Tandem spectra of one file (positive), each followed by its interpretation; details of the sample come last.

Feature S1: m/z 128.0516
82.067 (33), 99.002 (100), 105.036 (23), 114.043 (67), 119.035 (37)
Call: Ion formula probably C6H10NS+. This scan alone may not settle the call. Some main peaks are unassigned, so the spectrum may be mixed. tR 1.2 min.

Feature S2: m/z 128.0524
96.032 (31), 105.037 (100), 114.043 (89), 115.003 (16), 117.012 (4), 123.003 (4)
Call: Ion formula probably C6H10NS+. This scan alone may not settle the call. Some main peaks are unassigned, so the spectrum may be mixed. tR 0.9 min.

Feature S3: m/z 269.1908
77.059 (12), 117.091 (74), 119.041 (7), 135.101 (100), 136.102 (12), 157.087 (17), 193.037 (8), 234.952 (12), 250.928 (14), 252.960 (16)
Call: Possibly a dimer of the ion at 135.101. Fragments with one fitting formula: 135.101 C6H15O3+, 77.059 C3H9O2+. tR 0.9 min.

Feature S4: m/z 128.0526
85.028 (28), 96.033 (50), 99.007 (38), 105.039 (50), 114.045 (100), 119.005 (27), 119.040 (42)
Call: Ion formula probably C6H10NS+. This scan alone may not settle the call. Some main peaks are unassigned, so the spectrum may be mixed. tR 0.9 min.

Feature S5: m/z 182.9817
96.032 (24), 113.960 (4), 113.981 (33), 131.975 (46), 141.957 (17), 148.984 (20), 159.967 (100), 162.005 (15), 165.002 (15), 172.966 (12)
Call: Likely inorganic or metal-containing ion. This scan alone may not settle the call. Confidence 0.76. tR 1.2 min.

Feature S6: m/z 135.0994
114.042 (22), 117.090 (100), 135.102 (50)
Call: Ion formula probably C6H15O3+. Confidence 0.57. tR 0.9 min.
Peak assignments: 117.090 C6H13O2+ (H2O lost); 135.102 C6H15O3+ precursor

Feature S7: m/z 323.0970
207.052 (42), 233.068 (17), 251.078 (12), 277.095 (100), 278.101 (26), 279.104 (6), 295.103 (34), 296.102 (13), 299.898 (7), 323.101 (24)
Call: Ion formula probably C16H16N2NaO4+. Confidence 0.61. tR 1.5 min.
Peak assignments: 207.052 C11H8N2NaO+ (C5H8O3 lost); 233.068 C13H10N2NaO+ (C3H6O3 lost); 251.078 C13H12N2NaO2+ (C3H4O2 lost); 277.095 C15H14N2NaO2+ (CH2O2 lost); 295.103 C15H16N2NaO3+ (CO lost); 323.101 C16H16N2NaO4+ precursor

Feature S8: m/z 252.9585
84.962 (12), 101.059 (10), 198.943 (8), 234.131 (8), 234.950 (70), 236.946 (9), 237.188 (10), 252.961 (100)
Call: Likely inorganic or metal-containing ion. This scan alone may not settle the call. Confidence 0.78. tR 1.1 min.

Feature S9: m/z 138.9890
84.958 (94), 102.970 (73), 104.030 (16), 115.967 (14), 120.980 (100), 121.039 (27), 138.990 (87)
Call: Likely inorganic or metal-containing ion. This scan alone may not settle the call. Confidence 0.78. tR 1.2 min.

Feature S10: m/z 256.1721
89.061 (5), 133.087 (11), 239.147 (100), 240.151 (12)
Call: Mass differences fit NH3 to 239.147. Ranked ion formulas (unconfirmed): C14H26NOS+ (30% of fragment height). tR 1.4 min.

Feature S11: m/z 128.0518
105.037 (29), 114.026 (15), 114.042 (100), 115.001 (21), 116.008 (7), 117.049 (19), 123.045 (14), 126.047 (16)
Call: Ion formula probably C6H10NS+. This scan alone may not settle the call. Some main peaks are unassigned, so the spectrum may be mixed. tR 1.0 min.

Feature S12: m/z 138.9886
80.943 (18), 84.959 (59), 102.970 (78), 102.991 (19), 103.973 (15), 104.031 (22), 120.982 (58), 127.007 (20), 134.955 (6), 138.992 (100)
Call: Likely inorganic or metal-containing ion. Confidence 0.80. tR 1.2 min.

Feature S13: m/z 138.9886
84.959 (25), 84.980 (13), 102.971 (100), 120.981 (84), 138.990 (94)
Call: Likely inorganic or metal-containing ion. This scan alone may not settle the call. Confidence 0.78. tR 1.3 min.

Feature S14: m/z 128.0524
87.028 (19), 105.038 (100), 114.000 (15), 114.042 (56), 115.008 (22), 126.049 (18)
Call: Ion formula probably C6H10NS+. This scan alone may not settle the call. Some main peaks are unassigned, so the spectrum may be mixed. tR 0.9 min.

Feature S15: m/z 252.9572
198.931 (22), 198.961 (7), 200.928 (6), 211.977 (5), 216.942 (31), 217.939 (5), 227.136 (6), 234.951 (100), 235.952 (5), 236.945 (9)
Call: Likely inorganic or metal-containing ion. Confidence 0.80. tR 1.3 min.

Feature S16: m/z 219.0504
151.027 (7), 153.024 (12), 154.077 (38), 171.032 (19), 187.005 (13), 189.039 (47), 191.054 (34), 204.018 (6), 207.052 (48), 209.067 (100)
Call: Mass differences fit CO to 191.054, CH2O to 189.039. tR 1.1 min.

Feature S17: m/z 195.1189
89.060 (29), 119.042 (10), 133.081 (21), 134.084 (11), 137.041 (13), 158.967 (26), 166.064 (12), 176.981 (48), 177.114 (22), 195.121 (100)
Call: Fragments with one fitting formula: 89.060 C4H9O2+. tR 0.8 min.

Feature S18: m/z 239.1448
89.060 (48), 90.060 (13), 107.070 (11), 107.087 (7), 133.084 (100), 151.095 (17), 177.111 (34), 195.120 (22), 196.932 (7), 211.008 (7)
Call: Fragments with one fitting formula: 107.087 C8H11+, 107.070 C4H11O3+, 89.060 C4H9O2+. tR 1.5 min.

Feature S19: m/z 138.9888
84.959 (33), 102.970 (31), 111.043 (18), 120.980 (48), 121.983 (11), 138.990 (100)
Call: Likely inorganic or metal-containing ion. This scan alone may not settle the call. Confidence 0.73. tR 1.5 min.

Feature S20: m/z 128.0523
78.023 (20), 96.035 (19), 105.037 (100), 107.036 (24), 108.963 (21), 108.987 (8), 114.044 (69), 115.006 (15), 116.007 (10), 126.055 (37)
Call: Ion formula probably C6H10NS+. This scan alone may not settle the call. Some main peaks are unassigned, so the spectrum may be mixed. tR 1.0 min.

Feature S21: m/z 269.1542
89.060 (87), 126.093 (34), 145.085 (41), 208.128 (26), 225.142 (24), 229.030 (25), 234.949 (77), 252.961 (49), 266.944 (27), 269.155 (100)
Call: Fragments with one fitting formula: 126.093 C7H12NO+, 89.060 C4H9O2+. tR 1.5 min.

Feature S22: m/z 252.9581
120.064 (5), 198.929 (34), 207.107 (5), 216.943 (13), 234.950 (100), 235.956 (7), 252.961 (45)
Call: Likely inorganic or metal-containing ion. Confidence 0.80. tR 1.1 min.

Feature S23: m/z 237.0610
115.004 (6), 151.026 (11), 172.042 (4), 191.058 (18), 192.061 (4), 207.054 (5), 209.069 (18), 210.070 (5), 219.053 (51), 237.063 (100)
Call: Likely metal adduct ion. This scan alone may not settle the call. Confidence 0.78. tR 0.8 min.

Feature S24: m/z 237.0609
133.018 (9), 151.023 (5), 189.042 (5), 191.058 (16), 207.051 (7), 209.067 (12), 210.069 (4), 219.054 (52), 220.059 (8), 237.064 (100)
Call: Mass differences fit CO to 209.067, CH2O to 207.051. Ranked ion formulas (unconfirmed): C9H9N4O4+ (64% of fragment height). tR 0.8 min.

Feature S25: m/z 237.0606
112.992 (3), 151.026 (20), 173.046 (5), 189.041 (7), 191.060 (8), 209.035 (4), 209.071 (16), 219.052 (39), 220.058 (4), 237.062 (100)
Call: Likely metal adduct ion. Confidence 0.87. tR 0.8 min.

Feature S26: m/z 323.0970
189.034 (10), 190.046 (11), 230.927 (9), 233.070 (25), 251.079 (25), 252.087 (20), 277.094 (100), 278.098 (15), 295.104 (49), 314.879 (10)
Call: Ion formula probably C16H16N2NaO4+. Confidence 0.61. tR 1.5 min.
Peak assignments: 190.046 C8H9NNaO3+ (C8H7NO lost); 277.094 C15H14N2NaO2+ (CH2O2 lost); 295.104 C15H16N2NaO3+ (CO lost)

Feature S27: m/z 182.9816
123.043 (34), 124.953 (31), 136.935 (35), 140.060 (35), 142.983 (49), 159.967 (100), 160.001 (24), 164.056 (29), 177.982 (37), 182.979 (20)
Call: Likely inorganic or metal-containing ion. This scan alone may not settle the call. Confidence 0.74. tR 1.3 min.

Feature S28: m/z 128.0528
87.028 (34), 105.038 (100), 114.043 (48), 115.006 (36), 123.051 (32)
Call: Composition C6H10NS+; not identified further. This scan alone may not settle the call. Some main peaks are unassigned, so the spectrum may be mixed. tR 1.2 min.

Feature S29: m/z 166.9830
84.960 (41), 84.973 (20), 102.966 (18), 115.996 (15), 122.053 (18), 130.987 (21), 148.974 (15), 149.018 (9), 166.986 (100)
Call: Likely inorganic or metal-containing ion. This scan alone may not settle the call. Confidence 0.71. tR 1.2 min.

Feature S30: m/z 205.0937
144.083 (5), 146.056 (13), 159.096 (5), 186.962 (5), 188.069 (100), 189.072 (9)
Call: Ranked ion formulas (unconfirmed): C9H12F3N2+ (39% of fragment height). tR 1.1 min.

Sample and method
Sample origin: Homo sapiens
MS platform: maXis
Study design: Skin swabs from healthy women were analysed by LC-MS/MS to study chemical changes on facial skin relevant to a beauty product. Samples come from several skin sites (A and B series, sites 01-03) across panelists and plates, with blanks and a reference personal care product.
Extract: ethanol-water 1:1
Material: facial skin swab
Clinical group: healthy
Method: C18 reverse phase, ESI positive, maXis
Study: Shiseido skin samples
Tags: skin, beauty products
